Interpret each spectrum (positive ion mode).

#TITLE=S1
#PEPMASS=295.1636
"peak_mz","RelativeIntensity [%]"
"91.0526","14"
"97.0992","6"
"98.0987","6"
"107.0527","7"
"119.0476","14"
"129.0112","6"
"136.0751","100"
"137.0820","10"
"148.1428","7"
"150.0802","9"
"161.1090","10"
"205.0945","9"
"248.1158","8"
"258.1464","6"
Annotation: C15H23N2O4+; most likely C15H22N2O4 as [M+H]+. No structure assigned. Class: Carboxylic acids and derivatives. RT = 2.1 min.
Annotated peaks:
m/z 119.0476 C8H7O+ loss of C7H16N2O3
m/z 136.0751 C8H10NO+ loss of C7H13NO3

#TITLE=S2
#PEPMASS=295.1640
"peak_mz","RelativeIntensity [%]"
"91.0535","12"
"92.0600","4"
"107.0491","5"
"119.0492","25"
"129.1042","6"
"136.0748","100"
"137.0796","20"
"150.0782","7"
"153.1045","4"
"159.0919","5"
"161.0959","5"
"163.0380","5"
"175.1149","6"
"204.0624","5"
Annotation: Likely H-Tyr-Leu-OH, CC(C)CC(NC(=O)C(N)Cc1ccc(O)cc1)C(=O)O or a close isomer (C15H22N2O4, [M+H]+). Class: Carboxylic acids and derivatives. RT = 2.3 min.
Annotated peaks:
m/z 91.0535 C7H7+
m/z 107.0491 C7H7O+ loss of C8H16N2O3
m/z 119.0492 C8H7O+ loss of C7H16N2O3
m/z 136.0748 C8H10NO+ loss of C7H13NO3
m/z 159.0919 C10H11N2+ loss of C5H12O4
m/z 161.0959 C11H13O+ loss of C4H10N2O3
m/z 163.0380 C9H7O3+ loss of C6H16N2O
Ranked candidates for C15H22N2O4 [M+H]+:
H-Tyr-Leu-OH, CC(C)CC(NC(=O)C(N)Cc1ccc(O)cc1)C(=O)O (6%)
H-Tyr-Ile-OH, CCC(C)C(NC(=O)C(N)Cc1ccc(O)cc1)C(=O)O (5%)
H-Leu-Tyr-OH, CC(C)CC(N)C(=O)NC(Cc1ccc(O)cc1)C(=O)O (3%)
something else (86%)

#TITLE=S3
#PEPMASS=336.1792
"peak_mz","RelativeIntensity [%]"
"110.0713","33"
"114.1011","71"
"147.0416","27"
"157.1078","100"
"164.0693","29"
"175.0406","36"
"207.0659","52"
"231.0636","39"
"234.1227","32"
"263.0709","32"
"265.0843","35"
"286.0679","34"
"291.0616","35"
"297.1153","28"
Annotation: Ion formula probably C18H26NO5+. Much of the strong signal is not assigned to this ion. RT = 2.6 min

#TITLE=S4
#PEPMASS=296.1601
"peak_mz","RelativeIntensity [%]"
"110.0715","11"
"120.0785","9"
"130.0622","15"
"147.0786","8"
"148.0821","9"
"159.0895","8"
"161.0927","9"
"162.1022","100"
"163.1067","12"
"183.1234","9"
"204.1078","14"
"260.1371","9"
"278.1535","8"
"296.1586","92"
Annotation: C14H22N3O4+; most likely C14H21N3O4 as [M+H]+. No structure assigned. This scan alone may not settle the call. RT = 2.8 min.
Annotated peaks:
m/z 110.0715 C5H8N3+ loss of C9H14O4
m/z 162.1022 C9H12N3+ loss of C5H10O4
m/z 260.1371 C14H18N3O2+ loss of 2 H2O
m/z 296.1586 C14H22N3O4+ precursor
Ranked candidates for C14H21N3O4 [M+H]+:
Cc1cc2nc(N)n(CC(O)C(O)C(O)CO)c2cc1C (in silico) (17%)
something else (83%)

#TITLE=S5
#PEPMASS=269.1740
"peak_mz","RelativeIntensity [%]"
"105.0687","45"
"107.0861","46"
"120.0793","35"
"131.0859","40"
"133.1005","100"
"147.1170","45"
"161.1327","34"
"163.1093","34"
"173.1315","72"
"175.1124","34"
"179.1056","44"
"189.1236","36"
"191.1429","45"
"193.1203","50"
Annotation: Ranked ion formulas (unconfirmed): C15H25O4+ 0.89. Under C15H25O4+: main product ions: 193.1203 C12H17O2+, 191.1429 C13H19O+, 179.1056 C11H15O2+, 173.1315 C13H17+, 161.1327 C12H17+, 147.1170 C11H15+, 133.1005 C10H13+, 131.0859 C10H11+, 107.0861 C8H11+, 105.0687 C8H9+. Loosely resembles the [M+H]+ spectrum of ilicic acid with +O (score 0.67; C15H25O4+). RT = 2.9 min

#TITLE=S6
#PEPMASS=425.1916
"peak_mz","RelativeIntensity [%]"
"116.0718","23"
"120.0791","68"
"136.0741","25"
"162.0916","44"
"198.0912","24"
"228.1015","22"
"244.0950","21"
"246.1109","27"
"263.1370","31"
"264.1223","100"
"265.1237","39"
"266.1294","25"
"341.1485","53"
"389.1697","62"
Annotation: C20H29N2O8+; most likely C20H28N2O8 as [M+H]+. No structure assigned. Class: Carboxylic acids and derivatives. This scan alone may not settle the call. RT = 2.9 min.
Annotated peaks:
m/z 120.0791 C8H10N+
m/z 136.0741 C8H10NO+
m/z 162.0916 C10H12NO+
m/z 198.0912 C13H12NO+
m/z 228.1015 C14H14NO2+ loss of C6H15NO6
m/z 244.0950 C14H14NO3+ loss of C6H15NO5
m/z 246.1109 C14H16NO3+ loss of C6H13NO5
m/z 263.1370 C14H19N2O3+ loss of C6H10O5
m/z 264.1223 C14H18NO4+ loss of C6H11NO4
m/z 341.1485 C19H21N2O4+ loss of CH8O4
m/z 389.1697 C20H25N2O6+ loss of 2 H2O
Ranked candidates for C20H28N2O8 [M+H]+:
O=C(CNC(Cc1ccccc1)C(=O)N1CCCC1C(=O)O)C(O)C(O)C(O)CO (in silico) (17%)
O=C(O)C1CCCN1C(=O)C(Cc1ccccc1)NCC1(O)OC(CO)C(O)C1O (in silico) (4%)
something else (79%)

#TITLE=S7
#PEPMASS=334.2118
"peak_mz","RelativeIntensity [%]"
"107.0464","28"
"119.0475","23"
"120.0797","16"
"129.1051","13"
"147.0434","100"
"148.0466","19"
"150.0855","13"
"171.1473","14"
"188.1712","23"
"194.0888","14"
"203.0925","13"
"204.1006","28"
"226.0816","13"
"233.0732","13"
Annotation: Ion formula probably C18H28N3O3+. RT = 3.0 min.
Annotated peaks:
m/z 107.0464 C5H5N3+•
m/z 120.0797 C8H10N+
m/z 147.0434 C9H7O2+ loss of C9H21N3O
m/z 150.0855 C4H12N3O3+ loss of C14H16
m/z 171.1473 C9H19N2O+ loss of C9H9NO2
m/z 203.0925 C12H13NO2+•
m/z 204.1006 C12H14NO2+ loss of C6H14N2O

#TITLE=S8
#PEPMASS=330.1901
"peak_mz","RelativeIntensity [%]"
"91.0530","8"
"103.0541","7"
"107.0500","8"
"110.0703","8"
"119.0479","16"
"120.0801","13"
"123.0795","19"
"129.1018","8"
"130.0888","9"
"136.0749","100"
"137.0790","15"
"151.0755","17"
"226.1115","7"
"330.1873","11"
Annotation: Fragments with one fitting formula: 120.0801 C8H10N+, 110.0703 C5H8N3+, 103.0541 C8H7+. RT = 3.0 min

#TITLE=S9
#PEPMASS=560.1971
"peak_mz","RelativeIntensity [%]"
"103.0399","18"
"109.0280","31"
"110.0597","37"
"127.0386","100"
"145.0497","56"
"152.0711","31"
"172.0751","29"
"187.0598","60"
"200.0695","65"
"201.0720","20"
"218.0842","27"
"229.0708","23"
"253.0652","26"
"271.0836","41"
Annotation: Ion formula probably C24H34NO14+. RT = 3.1 min.
Annotated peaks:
m/z 109.0280 C6H5O2+
m/z 127.0386 C6H7O3+
m/z 145.0497 C6H9O4+
m/z 152.0711 C8H10NO2+
m/z 172.0751 C11H10NO+
m/z 187.0598 C8H11O5+
m/z 200.0695 C12H10NO2+
m/z 229.0708 C10H13O6+
m/z 271.0836 C15H13NO4+•

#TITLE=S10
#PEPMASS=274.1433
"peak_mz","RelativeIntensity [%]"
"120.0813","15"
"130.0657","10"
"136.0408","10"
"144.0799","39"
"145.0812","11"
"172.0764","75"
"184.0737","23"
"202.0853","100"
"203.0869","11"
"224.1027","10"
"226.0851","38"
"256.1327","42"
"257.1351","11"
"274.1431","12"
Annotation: C16H20NO3+; most likely C16H19NO3 as [M+H]+. No structure assigned. Class: Quinolines and derivatives. RT = 3.1 min.
Annotated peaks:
m/z 120.0813 C8H10N+ loss of C8H10O3
m/z 130.0657 C9H8N+ loss of C7H12O3
m/z 144.0799 C10H10N+ loss of C6H10O3
m/z 184.0737 C12H10NO+ loss of C4H10O2
m/z 202.0853 C12H12NO2+ loss of C4H8O
m/z 226.0851 C14H12NO2+ loss of C2H8O
m/z 256.1327 C16H18NO2+ loss of H2O
m/z 274.1431 C16H20NO3+ precursor
Ranked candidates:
COc1c(CC2OC2(C)C)c(=O)n(C)c2ccccc12 as [M+H]+ (14%)
Edulinine, COc1c(CC(O)C(C)(C)O)c(=O)n(C)c2ccccc12 as [M+H-H2O]+ (11%)
Orijanone, COc1c(CC(=O)C(C)C)c(=O)n(C)c2ccccc12 as [M+H]+ (11%)
COc1c2c(nc3c(C)cccc13)OC(C(C)(C)O)C2 as [M+H]+ (in silico) (6%)
something else (58%)

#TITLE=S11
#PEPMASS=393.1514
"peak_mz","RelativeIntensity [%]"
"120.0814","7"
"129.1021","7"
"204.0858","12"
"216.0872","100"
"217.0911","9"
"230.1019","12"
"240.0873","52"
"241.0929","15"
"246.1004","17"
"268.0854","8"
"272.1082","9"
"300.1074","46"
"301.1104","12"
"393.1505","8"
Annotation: Tentatively COC(=O)NC(C(=O)OC)C(O)Cc1c(C)nc2n(C)c3nc[nH]c3c(=O)n12 (C16H20N6O6, [M+H]+). RT = 3.1 min.
Annotated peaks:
m/z 120.0814 C8H10N+
m/z 129.1021 C6H13N2O+
m/z 246.1004 C13H14N2O3+•
m/z 300.1074 C14H14N5O3+ loss of C2H7NO3
m/z 393.1505 C16H21N6O6+ precursor
Ranked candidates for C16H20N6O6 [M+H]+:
COC(=O)NC(C(=O)OC)C(O)Cc1c(C)nc2n(C)c3nc[nH]c3c(=O)n12 (63%)
COC(=O)NC(CC(O)c1c(C)nc2n(C)c3nc[nH]c3c(=O)n12)C(=O)OC (in silico) (3%)
something else (34%)

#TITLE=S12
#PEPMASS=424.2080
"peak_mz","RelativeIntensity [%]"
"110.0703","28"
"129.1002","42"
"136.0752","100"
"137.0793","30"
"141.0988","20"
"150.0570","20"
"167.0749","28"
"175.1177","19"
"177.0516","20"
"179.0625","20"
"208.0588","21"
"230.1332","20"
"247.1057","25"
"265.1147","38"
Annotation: Ion formula probably C20H30N3O7+. This scan alone may not settle the call. RT = 3.1 min.
Annotated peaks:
m/z 110.0703 C5H8N3+
m/z 136.0752 C8H10NO+
m/z 177.0516 C8H7N3O2+•
m/z 208.0588 C10H10NO4+
m/z 247.1057 C13H15N2O3+ loss of C7H15NO4
Ranked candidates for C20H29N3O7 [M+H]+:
Tyr-Glu-Ile, CCC(C)C(NC(=O)C(CCC(=O)O)NC(=O)C(N)Cc1ccc(O)cc1)C(=O)O (12%)
Glu-Tyr-Ile, CCC(C)C(NC(=O)C(Cc1ccc(O)cc1)NC(=O)C(N)CCC(=O)O)C(=O)O (9%)
Glu-Tyr-Leu, CC(C)CC(NC(=O)C(Cc1ccc(O)cc1)NC(=O)C(N)CCC(=O)O)C(=O)O (6%)
Tyr-Glu-Leu, CC(C)CC(NC(=O)C(CCC(=O)O)NC(=O)C(N)Cc1ccc(O)cc1)C(=O)O (4%)
something else (69%)

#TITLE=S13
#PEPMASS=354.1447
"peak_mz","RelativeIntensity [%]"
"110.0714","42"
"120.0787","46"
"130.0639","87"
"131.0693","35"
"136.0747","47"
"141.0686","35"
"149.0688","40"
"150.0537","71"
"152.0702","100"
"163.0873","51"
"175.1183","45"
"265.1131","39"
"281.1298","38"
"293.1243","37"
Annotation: Ion formula probably C19H20N3O4+. This scan alone may not settle the call. RT = 3.2 min

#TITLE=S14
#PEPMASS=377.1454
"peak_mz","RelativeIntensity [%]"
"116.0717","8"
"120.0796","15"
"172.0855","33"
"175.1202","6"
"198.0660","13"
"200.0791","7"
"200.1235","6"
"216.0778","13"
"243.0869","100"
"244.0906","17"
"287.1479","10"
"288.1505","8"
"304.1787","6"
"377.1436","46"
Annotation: Tentatively Riboflavin, Cc1cc2nc3c(=O)[nH]c(=O)nc-3n(CC(O)C(O)C(O)CO)c2cc1C (C17H20N4O6, [M+H]+). Class: Pteridines and derivatives. RT = 3.2 min.
Annotated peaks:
m/z 120.0796 C8H10N+
m/z 172.0855 C10H10N3+
m/z 198.0660 C11H8N3O+ loss of C6H13NO5
m/z 216.0778 C13H12O3+•
m/z 287.1479 C15H19N4O2+ loss of C2H2O4
m/z 377.1436 C17H21N4O6+ precursor
Ranked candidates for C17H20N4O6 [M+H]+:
Riboflavin, Cc1cc2nc3c(=O)[nH]c(=O)nc-3n(CC(O)C(O)C(O)CO)c2cc1C (66%)
Cc1cc2nc(-c3nnco3)c(=O)n(CC(O)C(O)C(O)CO)c2cc1C (9%)
Cc1cc2nc3[nH]c(=O)n(CC(O)C(O)C(O)CO)c(=O)c3nc2cc1C (6%)
Cc1cccc2c1nc1c(=O)n(C)c(=O)nc-1n2CC(O)C(O)C(O)CO (6%)
something else (13%)

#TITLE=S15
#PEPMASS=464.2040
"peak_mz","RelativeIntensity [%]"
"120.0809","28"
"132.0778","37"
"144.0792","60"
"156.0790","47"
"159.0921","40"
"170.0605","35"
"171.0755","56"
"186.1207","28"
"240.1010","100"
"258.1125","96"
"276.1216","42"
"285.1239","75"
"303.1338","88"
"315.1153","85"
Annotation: C22H30N3O8+; most likely C22H29N3O8 as [M+H]+. No structure assigned. This scan alone may not settle the call. RT = 3.2 min.
Annotated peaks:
m/z 120.0809 C8H10N+
m/z 144.0792 C10H10N+
m/z 156.0790 C11H10N+
m/z 159.0921 C10H11N2+
m/z 170.0605 C11H8NO+
m/z 171.0755 C7H11N2O3+
m/z 240.1010 C15H14NO2+
m/z 258.1125 C15H16NO3+
m/z 276.1216 C15H18NO4+ loss of C7H12N2O4
m/z 285.1239 C16H17N2O3+ loss of C6H13NO5
m/z 303.1338 C16H19N2O4+ loss of C6H11NO4
m/z 315.1153 C13H19N2O7+ loss of C9H11NO

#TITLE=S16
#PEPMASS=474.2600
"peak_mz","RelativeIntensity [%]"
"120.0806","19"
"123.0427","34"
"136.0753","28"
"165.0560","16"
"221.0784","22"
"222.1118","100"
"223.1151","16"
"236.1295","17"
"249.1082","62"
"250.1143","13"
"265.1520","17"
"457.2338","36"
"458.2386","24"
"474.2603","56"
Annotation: C25H36N3O6+; most likely C25H35N3O6 as [M+H]+. No structure assigned. RT = 3.2 min.
Annotated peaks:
m/z 120.0806 C8H10N+
m/z 123.0427 C7H7O2+
m/z 136.0753 C8H10NO+
m/z 165.0560 C12H7N+•
m/z 222.1118 C12H16NO3+
m/z 236.1295 C16H16N2+•
m/z 249.1082 C9H17N2O6+
m/z 265.1520 C14H21N2O3+
m/z 457.2338 C25H33N2O6+ loss of NH3
m/z 458.2386 C25H34N2O6+•
m/z 474.2603 C25H36N3O6+ precursor

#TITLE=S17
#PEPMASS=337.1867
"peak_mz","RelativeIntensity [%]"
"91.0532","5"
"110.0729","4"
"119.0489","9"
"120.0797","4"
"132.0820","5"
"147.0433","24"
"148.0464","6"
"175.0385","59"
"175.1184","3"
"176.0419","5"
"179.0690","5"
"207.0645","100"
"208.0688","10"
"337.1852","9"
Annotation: Tentatively Sinapoylagmatine, COc1cc(C=CC(=O)NCCCCN=C(N)N)cc(OC)c1O (C16H24N4O4, [M+H]+). Class: Cinnamic acids and derivatives. RT = 3.3 min.
Annotated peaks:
m/z 91.0532 C7H7+
m/z 119.0489 C8H7O+
m/z 147.0433 C9H7O2+ loss of C7H18N4O2
m/z 175.0385 C10H7O3+ loss of C6H18N4O
m/z 179.0690 C10H11O3+ loss of C6H14N4O
m/z 207.0645 C11H11O4+ loss of C5H14N4
m/z 337.1852 C16H25N4O4+ precursor
Ranked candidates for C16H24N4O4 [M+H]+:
Sinapoylagmatine, COc1cc(C=CC(=O)NCCCCN=C(N)N)cc(OC)c1O (64%)
something else (36%)

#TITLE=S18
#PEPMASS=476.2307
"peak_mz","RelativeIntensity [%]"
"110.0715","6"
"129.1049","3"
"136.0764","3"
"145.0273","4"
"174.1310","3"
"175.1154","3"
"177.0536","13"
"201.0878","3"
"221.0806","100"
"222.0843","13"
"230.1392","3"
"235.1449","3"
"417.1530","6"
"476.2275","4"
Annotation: Ion formula probably C25H34NO8+. RT = 3.4 min.
Annotated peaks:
m/z 145.0273 C9H5O2+
m/z 177.0536 C10H9O3+
m/z 221.0806 C12H13O4+
m/z 417.1530 C22H25O8+ loss of C3H9N
m/z 476.2275 C25H34NO8+ precursor

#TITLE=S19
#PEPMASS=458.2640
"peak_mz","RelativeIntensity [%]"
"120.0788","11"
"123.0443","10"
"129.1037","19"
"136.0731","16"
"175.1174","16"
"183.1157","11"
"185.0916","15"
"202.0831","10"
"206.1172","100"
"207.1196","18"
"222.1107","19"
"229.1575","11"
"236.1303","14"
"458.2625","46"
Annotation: C25H36N3O5+; most likely C25H35N3O5 as [M+H]+. No structure assigned. Class: Phenols. This scan alone may not settle the call. RT = 3.4 min.
Annotated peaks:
m/z 123.0443 C7H7O2+
m/z 183.1157 C14H15+
m/z 185.0916 C8H13N2O3+
m/z 206.1172 C12H16NO2+
m/z 222.1107 C12H16NO3+
m/z 229.1575 C16H21O+
m/z 236.1303 C16H16N2+•
m/z 458.2625 C25H36N3O5+ precursor

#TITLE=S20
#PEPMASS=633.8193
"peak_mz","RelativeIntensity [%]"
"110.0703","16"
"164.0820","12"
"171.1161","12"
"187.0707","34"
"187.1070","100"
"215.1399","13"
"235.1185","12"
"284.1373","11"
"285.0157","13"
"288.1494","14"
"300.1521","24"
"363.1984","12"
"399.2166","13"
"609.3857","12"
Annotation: Fragments with one fitting formula: 171.1161 C13H15+, 110.0703 C5H8N3+. Commonly read as 110.0703 (histidine immonium), though other structures fit. RT = 3.5 min

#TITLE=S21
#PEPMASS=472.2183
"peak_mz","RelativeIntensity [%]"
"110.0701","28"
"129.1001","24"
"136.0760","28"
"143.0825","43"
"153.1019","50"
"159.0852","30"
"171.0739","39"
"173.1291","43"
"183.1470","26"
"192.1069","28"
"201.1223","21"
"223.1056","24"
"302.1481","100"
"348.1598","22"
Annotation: Fragments with one fitting formula: 136.0760 C8H10NO+. Commonly read as 136.0760 (tyrosine immonium), though other structures fit. RT = 3.5 min

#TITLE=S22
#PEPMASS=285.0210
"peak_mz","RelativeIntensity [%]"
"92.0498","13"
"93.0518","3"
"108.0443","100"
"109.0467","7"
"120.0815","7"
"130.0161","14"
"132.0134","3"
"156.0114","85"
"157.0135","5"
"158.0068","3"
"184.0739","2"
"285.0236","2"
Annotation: Likely Sulfachloropyridazine, Nc1ccc(S(=O)(=O)Nc2ccc(Cl)nn2)cc1 (C10H9ClN4O2S, [M+H]+). Class: Benzene and substituted derivatives. RT = 3.5 min.
Annotated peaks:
m/z 92.0498 C6H6N+ from *c1ccc(N)cc1
m/z 108.0443 C6H6NO+ loss of C4H4ClN3OS
m/z 130.0161 C4H5ClN3+ from *Nc1ccc(Cl)nn1
m/z 156.0114 C6H6NO2S+ from *S(=O)(=O)c1ccc(N)cc1
Ranked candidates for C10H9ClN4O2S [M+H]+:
Sulfachloropyridazine, Nc1ccc(S(=O)(=O)Nc2ccc(Cl)nn2)cc1 (89%)
Sulfaclozine, Nc1ccc(S(=O)(=O)Nc2cncc(Cl)n2)cc1 (4%)
something else (7%)

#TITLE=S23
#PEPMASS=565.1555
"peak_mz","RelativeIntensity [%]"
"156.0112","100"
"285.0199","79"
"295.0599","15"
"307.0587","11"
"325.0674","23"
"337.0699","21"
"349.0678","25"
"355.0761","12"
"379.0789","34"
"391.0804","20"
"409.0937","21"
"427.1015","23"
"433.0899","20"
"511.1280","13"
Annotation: Unknown. RT = 3.6 min

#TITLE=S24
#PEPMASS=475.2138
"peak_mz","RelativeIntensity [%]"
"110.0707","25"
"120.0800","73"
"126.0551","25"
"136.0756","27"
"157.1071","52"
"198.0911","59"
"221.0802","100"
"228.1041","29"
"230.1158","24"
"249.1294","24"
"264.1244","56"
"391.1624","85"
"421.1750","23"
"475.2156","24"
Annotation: Fragments with one fitting formula: 157.1071 C6H13N4O+, 136.0756 C8H10NO+, 126.0551 C6H8NO2+, 120.0800 C8H10N+. Commonly read as 136.0756 (tyrosine immonium), 120.0800 (phenylalanine immonium), though other structures fit. RT = 3.6 min

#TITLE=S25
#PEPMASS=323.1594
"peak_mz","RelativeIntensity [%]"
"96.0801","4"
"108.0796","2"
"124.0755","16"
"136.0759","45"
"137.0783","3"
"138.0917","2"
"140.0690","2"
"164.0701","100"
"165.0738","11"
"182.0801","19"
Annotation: Ion formula probably C16H23N2O5+. RT = 3.8 min.
Annotated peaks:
m/z 124.0755 C7H10NO+ loss of C9H13NO4
m/z 136.0759 C8H10NO+ loss of C8H13NO4
m/z 164.0701 C9H10NO2+ loss of C7H13NO3
m/z 182.0801 C9H12NO3+ loss of C7H11NO2

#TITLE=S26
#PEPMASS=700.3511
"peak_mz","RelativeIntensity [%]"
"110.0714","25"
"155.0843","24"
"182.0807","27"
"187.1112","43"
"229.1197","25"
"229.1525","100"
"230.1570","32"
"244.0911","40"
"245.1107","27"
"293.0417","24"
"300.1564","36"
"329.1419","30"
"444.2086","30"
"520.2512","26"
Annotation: Fragments with one fitting formula: 155.0843 C12H11+. RT = 3.8 min

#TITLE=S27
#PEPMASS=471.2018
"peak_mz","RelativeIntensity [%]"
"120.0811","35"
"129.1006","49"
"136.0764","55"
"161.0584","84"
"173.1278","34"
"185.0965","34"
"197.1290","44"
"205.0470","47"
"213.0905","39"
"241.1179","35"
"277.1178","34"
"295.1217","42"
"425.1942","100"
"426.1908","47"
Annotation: Mass differences fit CH2O2 to 425.1942. Fragments with one fitting formula: 120.0811 C8H10N+. Commonly read as 120.0811 (phenylalanine immonium), though other structures fit. RT = 3.9 min

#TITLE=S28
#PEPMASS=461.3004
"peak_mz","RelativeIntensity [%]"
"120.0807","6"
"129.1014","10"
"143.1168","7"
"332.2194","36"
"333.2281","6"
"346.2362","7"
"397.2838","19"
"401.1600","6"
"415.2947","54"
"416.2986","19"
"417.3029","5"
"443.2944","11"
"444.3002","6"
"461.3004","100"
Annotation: Ion formula probably C26H41N2O5+. This scan alone may not settle the call. RT = 4.0 min.
Annotated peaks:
m/z 120.0807 C8H10N+
m/z 129.1014 C6H13N2O+
m/z 143.1168 C7H15N2O+
m/z 332.2194 C20H30NO3+ loss of C6H11NO2
m/z 333.2281 C20H31NO3+•
m/z 346.2362 C21H32NO3+ loss of C5H9NO2
m/z 397.2838 C25H37N2O2+ loss of CH2O2 + H2O
m/z 415.2947 C25H39N2O3+ loss of CH2O2
m/z 461.3004 C26H41N2O5+ precursor

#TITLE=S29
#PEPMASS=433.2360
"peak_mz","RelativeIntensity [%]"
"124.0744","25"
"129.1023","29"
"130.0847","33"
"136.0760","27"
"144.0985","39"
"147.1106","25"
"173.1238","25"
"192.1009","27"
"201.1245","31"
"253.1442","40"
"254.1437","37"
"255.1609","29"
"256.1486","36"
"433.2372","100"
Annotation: Ion formula probably C20H37N2O6S+. This scan alone may not settle the call. RT = 4.1 min.
Annotated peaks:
m/z 124.0744 C7H10NO+
m/z 129.1023 C6H13N2O+
m/z 130.0847 C6H12NO2+
m/z 136.0760 C8H10NO+
m/z 192.1009 C11H14NO2+
m/z 253.1442 C11H25O4S+ loss of C9H12N2O2
m/z 254.1437 C13H22N2OS+•
m/z 255.1609 C17H21NO+•
m/z 433.2372 C20H37N2O6S+ precursor

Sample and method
Organisms in the study include: Homo sapiens, Rattus norvegicus
Mass spectrometer: maXis
Preparation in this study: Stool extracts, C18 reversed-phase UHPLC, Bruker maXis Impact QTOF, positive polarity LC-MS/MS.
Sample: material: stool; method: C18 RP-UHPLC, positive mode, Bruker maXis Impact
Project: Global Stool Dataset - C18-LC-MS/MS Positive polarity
